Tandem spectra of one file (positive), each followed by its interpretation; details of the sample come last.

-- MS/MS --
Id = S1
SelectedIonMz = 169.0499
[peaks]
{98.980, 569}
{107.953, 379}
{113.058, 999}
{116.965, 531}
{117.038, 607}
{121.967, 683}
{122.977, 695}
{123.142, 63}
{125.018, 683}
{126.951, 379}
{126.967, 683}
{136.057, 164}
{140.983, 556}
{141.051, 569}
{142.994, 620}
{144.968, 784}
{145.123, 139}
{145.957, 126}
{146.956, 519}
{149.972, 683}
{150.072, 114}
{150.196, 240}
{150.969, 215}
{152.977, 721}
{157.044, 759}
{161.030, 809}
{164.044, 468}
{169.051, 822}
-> Best ion formula, uncertain: C8H9O4+. Much of the strong signal is not assigned to this ion. Elutes at 71 s.

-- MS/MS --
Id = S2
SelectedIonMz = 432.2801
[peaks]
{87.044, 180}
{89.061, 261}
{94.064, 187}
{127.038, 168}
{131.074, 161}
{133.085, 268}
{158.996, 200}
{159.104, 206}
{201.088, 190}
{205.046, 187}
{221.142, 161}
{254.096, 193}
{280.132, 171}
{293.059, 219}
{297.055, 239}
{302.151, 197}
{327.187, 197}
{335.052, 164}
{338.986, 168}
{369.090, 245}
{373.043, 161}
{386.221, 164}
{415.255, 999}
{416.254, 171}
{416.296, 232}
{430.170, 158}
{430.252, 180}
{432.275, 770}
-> Losses from the precursor: NH3 to 415.255. By mass alone: 87.044 C4H7O2+. No confident formula. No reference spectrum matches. Elutes at 151 s.

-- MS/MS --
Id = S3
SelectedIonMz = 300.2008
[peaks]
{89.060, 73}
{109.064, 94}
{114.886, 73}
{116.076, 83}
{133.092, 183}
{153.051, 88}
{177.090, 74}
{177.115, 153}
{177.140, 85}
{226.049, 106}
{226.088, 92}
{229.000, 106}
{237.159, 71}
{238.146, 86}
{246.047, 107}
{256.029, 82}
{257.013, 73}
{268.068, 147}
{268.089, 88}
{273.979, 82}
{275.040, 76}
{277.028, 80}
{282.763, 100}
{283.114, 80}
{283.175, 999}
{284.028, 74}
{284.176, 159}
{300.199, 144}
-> Losses from the precursor: NH3 to 283.175. By mass alone: 89.060 C4H9O2+. No confident formula. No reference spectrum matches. Elutes at 139 s.

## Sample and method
Species: Homo sapiens
MS platform: maXis
Preparation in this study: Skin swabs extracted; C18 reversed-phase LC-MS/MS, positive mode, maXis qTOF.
This injection: method: C18 reversed-phase, positive mode, maXis; material: skin swab
Study: Skin of the Hadza - C18-LC-MS/MS Positive Polarity
Keywords: food, honey, plants, environment
